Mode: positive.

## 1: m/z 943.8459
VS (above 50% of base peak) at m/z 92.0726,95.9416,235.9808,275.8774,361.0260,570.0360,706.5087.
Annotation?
Ion formula probably C59H111N2O6+. This ion alone may not settle the call. Some main peaks are unassigned, so the spectrum may be mixed.

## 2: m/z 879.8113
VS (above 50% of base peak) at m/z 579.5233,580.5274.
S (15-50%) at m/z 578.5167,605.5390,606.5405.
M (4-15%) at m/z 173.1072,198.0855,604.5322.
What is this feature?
Ion formula probably C54H107N2O6+. This ion alone may not settle the call.

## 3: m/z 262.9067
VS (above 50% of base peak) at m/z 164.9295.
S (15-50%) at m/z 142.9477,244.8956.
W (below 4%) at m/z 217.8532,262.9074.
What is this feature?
Likely inorganic or metal-containing ion. Estimated probability 0.80.

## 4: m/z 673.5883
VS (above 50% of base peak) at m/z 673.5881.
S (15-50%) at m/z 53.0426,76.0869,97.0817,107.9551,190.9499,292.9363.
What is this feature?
Composition C45H78NaO2+; not identified further. This ion alone may not settle the call. Some main peaks are unassigned, so the spectrum may be mixed.

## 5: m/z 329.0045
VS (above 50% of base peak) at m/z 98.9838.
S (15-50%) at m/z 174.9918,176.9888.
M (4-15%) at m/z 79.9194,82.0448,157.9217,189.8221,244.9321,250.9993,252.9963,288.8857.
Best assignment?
Ion formula probably C9H19Cl3O4P+. The selected precursor is its M+2 isotope peak. Estimated probability 0.56.

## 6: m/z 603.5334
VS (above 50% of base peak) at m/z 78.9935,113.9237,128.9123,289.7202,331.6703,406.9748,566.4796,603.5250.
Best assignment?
Likely inorganic or metal-containing ion. Estimated probability 0.65.

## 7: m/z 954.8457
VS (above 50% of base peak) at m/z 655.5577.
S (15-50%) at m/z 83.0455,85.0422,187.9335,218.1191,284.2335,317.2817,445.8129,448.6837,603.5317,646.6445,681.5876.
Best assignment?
Composition C61H112NO6+; not identified further.

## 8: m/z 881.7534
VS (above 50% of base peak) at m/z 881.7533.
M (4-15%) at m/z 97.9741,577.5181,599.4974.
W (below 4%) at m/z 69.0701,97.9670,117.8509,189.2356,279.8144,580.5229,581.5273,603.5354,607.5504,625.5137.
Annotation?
Ion formula probably C55H102NaO6+.
Assigned peaks: 881.7533 precursor; 625.5137 C39H70NaO4+; 603.5354 C39H71O4+; 599.4974 C37H68NaO4+; 577.5181 C37H69O4+; 69.0701 C5H9+

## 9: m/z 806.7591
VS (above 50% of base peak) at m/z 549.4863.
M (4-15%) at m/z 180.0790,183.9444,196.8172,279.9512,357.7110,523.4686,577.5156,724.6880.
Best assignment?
Ion formula probably C51H100NO5+.
Assigned peaks: 577.5156 C37H69O4+; 549.4863 C35H65O4+; 523.4686 C33H63O4+

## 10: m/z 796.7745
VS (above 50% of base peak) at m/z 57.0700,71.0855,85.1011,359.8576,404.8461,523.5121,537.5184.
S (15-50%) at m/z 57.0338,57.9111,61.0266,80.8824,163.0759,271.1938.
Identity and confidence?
Ion formula probably C50H102NO5+.

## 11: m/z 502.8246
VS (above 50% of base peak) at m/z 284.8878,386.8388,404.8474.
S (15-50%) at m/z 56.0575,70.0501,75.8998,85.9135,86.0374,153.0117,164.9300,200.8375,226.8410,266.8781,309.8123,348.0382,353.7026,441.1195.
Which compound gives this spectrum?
Likely inorganic or metal-containing ion. Estimated probability 0.65.

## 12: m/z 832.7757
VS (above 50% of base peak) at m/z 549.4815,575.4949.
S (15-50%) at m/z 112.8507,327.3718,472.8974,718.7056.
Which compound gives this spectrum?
Ion formula probably C53H102NO5+. Some main peaks are unassigned, so the spectrum may be mixed.

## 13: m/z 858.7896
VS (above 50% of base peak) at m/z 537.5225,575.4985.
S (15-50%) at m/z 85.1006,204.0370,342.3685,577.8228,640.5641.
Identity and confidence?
Ion formula probably C55H104NO5+.

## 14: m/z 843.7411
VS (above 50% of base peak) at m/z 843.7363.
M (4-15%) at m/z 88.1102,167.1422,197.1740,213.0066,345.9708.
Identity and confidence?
Composition C52H100NaO6+; not identified further. This ion alone may not settle the call.

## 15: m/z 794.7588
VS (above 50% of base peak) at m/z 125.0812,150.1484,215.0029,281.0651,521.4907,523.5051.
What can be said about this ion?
Ion C50H100NO5+, likely [M+NH4]+ of C50H96O5; structure open. Some main peaks are unassigned, so the spectrum may be mixed.

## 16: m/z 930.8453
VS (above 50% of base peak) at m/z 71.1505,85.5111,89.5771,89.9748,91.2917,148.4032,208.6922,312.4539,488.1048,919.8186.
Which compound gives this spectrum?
Ion formula probably C59H112NO6+. Some main peaks are unassigned, so the spectrum may be mixed.

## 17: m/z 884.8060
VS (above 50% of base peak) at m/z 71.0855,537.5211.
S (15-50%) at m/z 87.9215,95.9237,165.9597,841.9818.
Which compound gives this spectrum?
Ion formula probably C57H106NO5+. This ion alone may not settle the call. Estimated probability 0.78.
Assigned peaks: 537.5211 C35H69O3+; 71.0855 C5H11+

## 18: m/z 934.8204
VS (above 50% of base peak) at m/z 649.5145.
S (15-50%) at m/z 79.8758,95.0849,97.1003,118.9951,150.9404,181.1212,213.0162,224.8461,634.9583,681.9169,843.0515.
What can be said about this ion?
No formula scored well. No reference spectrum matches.

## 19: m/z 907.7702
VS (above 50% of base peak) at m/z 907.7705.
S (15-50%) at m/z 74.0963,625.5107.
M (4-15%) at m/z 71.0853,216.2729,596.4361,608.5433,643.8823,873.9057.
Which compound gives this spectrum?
Composition C57H104NaO6+; not identified further. This ion alone may not settle the call.

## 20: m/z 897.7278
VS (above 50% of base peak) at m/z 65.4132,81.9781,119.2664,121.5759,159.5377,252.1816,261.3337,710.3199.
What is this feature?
Ion formula probably C55H102KO6+. This ion alone may not settle the call. Some main peaks are unassigned, so the spectrum may be mixed.

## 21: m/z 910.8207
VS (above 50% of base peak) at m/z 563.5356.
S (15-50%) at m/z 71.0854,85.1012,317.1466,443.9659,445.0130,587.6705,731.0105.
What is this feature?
No formula scored well. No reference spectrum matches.

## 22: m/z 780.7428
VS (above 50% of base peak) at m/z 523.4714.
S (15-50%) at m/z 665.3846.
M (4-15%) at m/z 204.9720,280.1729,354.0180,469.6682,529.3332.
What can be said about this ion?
Ion formula probably C49H98NO5+. Estimated probability 0.85.
Assigned peaks: 523.4714 C33H63O4+

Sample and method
Organism or sample type: Homo sapiens
MS platform: Thermo Q Exactive Orbitrap
Sample: extract: butanol-methanol 1:1; genotype: THEM6 overexpression; material: prostate cancer cells; strain: CWR22res; chromatography: Reversed phase; Acquity CSH C18 (100 x 2.1mm, 1.7um); condition: CWR22res_T6_OE
Study: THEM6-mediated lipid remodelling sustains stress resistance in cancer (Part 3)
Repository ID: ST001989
